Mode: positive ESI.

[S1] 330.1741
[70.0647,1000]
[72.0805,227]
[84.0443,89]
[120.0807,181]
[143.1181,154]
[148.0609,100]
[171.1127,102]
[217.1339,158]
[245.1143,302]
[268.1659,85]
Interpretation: Fragments with one fitting formula: 171.1127 C8H15N2O2+, 143.1181 C7H15N2O+, 120.0807 C8H10N+, 84.0443 C4H6NO+, 72.0805 C4H10N+, 70.0647 C4H8N+. Commonly read as 120.0807 (phenylalanine immonium), 70.0647 (proline immonium), though other structures fit. Observed at 5.9 min.

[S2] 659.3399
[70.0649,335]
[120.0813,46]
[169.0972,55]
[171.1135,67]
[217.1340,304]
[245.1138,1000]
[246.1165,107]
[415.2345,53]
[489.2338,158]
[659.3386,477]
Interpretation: Likely CC(NC(=O)C(N)C(C)C)C(=O)N1CCCC1C(=O)NC(Cc1ccccc1)C(=O)N1CCCC1C(=O)NC(CCC(=O)O)C(=O)O or a close isomer (C32H46N6O9, [M+H]+). Class: Carboxylic acids and derivatives. Observed at 5.9 min.
Assigned peaks: 659.3386: C32H47N6O9+ (precursor); 489.2338: C24H33N4O7+; 217.1340: C13H17N2O+; 171.1135: C8H15N2O2+; 169.0972: C8H13N2O2+; 120.0813: C8H10N+; 70.0649: C4H8N+
Structure candidates for C32H46N6O9 [M+H]+, most likely first: CC(NC(=O)C(N)C(C)C)C(=O)N1CCCC1C(=O)NC(Cc1ccccc1)C(=O)N1CCCC1C(=O)NC(CCC(=O)O)C(=O)O 73%; other 27%

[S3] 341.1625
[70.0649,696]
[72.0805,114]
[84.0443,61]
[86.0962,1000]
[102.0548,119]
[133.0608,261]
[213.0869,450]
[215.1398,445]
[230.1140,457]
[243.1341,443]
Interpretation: Fragments with one fitting formula: 102.0548 C4H8NO2+, 86.0962 C5H12N+, 84.0443 C4H6NO+, 72.0805 C4H10N+, 70.0649 C4H8N+. Commonly read as 86.0962 (leucine or isoleucine immonium), 70.0649 (proline immonium), though other structures fit. Observed at 6.0 min.

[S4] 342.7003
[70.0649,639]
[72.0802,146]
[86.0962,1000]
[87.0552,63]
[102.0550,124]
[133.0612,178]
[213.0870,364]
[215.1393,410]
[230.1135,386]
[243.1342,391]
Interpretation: Fragments with one fitting formula: 102.0550 C4H8NO2+, 87.0552 C3H7N2O+, 86.0962 C5H12N+, 72.0802 C4H10N+, 70.0649 C4H8N+. Commonly read as 86.0962 (leucine or isoleucine immonium), 70.0649 (proline immonium), though other structures fit. Observed at 6.0 min.

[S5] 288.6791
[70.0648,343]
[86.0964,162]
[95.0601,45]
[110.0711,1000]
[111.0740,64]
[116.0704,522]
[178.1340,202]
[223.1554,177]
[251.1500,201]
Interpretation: Fragments with one fitting formula: 86.0964 C5H12N+, 70.0648 C4H8N+. Commonly read as 86.0964 (leucine or isoleucine immonium), 70.0648 (proline immonium), though other structures fit. Observed at 6.1 min.

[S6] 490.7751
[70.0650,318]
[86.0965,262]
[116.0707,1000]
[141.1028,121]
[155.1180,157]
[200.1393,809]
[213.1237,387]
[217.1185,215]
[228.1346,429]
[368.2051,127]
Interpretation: Fragments with one fitting formula: 155.1180 C8H15N2O+, 141.1028 C7H13N2O+, 116.0707 C5H10NO2+, 86.0965 C5H12N+, 70.0650 C4H8N+. Commonly read as 86.0965 (leucine or isoleucine immonium), 70.0650 (proline immonium), though other structures fit. Observed at 6.1 min.

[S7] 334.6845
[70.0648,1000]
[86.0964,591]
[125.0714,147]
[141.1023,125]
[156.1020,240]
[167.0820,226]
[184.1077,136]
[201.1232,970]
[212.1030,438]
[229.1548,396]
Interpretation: Fragments with one fitting formula: 125.0714 C6H9N2O+, 86.0964 C5H12N+, 70.0648 C4H8N+. Commonly read as 86.0964 (leucine or isoleucine immonium), 70.0648 (proline immonium), though other structures fit. Observed at 6.1 min.

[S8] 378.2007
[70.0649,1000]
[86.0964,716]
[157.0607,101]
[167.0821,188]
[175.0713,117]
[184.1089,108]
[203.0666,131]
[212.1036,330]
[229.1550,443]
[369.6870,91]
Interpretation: Tentative formulas, best first: C17H29N3NaO5+ (86% of fragment height). Fragments with one fitting formula: 157.0607 C6H9N2O3+, 86.0964 C5H12N+, 70.0649 C4H8N+. Commonly read as 86.0964 (leucine or isoleucine immonium), 70.0649 (proline immonium), though other structures fit. Observed at 6.2 min.

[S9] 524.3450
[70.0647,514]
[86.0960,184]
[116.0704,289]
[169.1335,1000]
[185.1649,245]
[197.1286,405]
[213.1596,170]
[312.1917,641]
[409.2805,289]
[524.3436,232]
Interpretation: Tentatively CC(C)CC(NC(=O)C(N)C(C)C)C(=O)N1CCCC1C(=O)NC(C(=O)N1CCCC1C(=O)O)C(C)C or a related isomer (C26H45N5O6, [M+H]+). Observed at 6.2 min.
Assigned peaks: 524.3436: C26H46N5O6+ (precursor); 409.2805: C21H37N4O4+; 312.1917: C15H26N3O4+; 213.1596: C11H21N2O2+; 197.1286: C10H17N2O2+; 185.1649: C10H21N2O+; 169.1335: C9H17N2O+; 116.0704: C5H10NO2+; 86.0960: C5H12N+; 70.0647: C4H8N+
Structure candidates for C26H45N5O6 [M+H]+, most likely first: CC(C)CC(NC(=O)C(N)C(C)C)C(=O)N1CCCC1C(=O)NC(C(=O)N1CCCC1C(=O)O)C(C)C 60%; CCC(C)C(NC(=O)C(N)C(C)C)C(=O)N1CCCC1C(=O)NC(C(=O)N1CCCC1C(=O)O)C(C)C (in silico) 3%; other 37%

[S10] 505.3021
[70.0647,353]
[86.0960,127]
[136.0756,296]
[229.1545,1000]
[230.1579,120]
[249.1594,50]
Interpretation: Tentatively CCC(C)C(NC(=O)C1CCCN1C(=O)C(NC(=O)C(N)Cc1ccc(O)cc1)C(C)CC)C(=O)O or a related isomer (C26H40N4O6, [M+H]+). Observed at 6.4 min.
Assigned peaks: 249.1594: C14H21N2O2+; 229.1545: C11H21N2O3+; 136.0756: C8H10NO+; 86.0960: C5H12N+; 70.0647: C4H8N+

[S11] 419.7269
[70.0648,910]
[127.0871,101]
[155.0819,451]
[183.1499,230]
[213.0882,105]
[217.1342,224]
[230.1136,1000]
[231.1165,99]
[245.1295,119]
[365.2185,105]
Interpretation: Fragments with one fitting formula: 155.0819 C7H11N2O2+, 127.0871 C6H11N2O+, 70.0648 C4H8N+. Commonly read as 70.0648 (proline immonium), though other structures fit. Observed at 6.4 min.

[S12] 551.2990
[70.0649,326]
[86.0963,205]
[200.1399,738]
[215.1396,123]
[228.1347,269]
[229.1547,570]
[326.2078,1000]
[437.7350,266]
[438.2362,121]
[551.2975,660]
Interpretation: Fragments with one fitting formula: 86.0963 C5H12N+, 70.0649 C4H8N+. Commonly read as 86.0963 (leucine or isoleucine immonium), 70.0649 (proline immonium), though other structures fit. Observed at 6.6 min.

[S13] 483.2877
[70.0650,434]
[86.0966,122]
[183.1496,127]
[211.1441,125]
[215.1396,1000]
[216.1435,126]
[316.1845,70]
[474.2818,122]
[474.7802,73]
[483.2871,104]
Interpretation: Fragments with one fitting formula: 86.0966 C5H12N+, 70.0650 C4H8N+. Commonly read as 70.0650 (proline immonium), though other structures fit. Observed at 6.6 min.

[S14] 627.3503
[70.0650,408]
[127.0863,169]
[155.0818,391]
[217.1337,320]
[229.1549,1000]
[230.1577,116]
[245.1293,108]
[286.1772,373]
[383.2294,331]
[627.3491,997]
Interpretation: Likely Isoleucine, L-prolyl-phenylalanyl-prolylglycyl-prolyl-, CCC(C)C(NC(=O)C1CCCN1C(=O)CNC(=O)C1CCCN1C(=O)C(Cc1ccccc1)NC(=O)C1CCCN1)C(=O)O or a close isomer (C32H46N6O7, [M+H]+). Class: Polypeptides. Observed at 6.7 min.
Assigned peaks: 627.3491: C32H47N6O7+ (precursor); 383.2294: C18H31N4O5+; 286.1772: C13H24N3O4+; 245.1293: C14H17N2O2+; 229.1549: C11H21N2O3+; 217.1337: C13H17N2O+; 155.0818: C7H11N2O2+; 127.0863: C6H11N2O+; 70.0650: C4H8N+
Structure candidates for C32H46N6O7 [M+H]+, most likely first: Isoleucine, L-prolyl-phenylalanyl-prolylglycyl-prolyl-, CCC(C)C(NC(=O)C1CCCN1C(=O)CNC(=O)C1CCCN1C(=O)C(Cc1ccccc1)NC(=O)C1CCCN1)C(=O)O 70%; CC(C)CC(NC(=O)C1CCCN1C(=O)CNC(=O)C1CCCN1C(=O)C(Cc1ccccc1)NC(=O)C1CCCN1)C(=O)O (in silico) 3%; other 27%

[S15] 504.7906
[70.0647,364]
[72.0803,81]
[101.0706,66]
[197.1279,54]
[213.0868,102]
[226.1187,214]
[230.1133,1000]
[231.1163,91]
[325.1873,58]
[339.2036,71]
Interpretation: Fragments with one fitting formula: 101.0706 C4H9N2O+, 72.0803 C4H10N+, 70.0647 C4H8N+. Commonly read as 70.0647 (proline immonium), though other structures fit. Observed at 6.8 min.

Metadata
Sample origin: Pseudoalteromonas
Acquired on: impact II
Material: bacterial culture from coral isolate
Extract: dried (lyophilized) material
Accession: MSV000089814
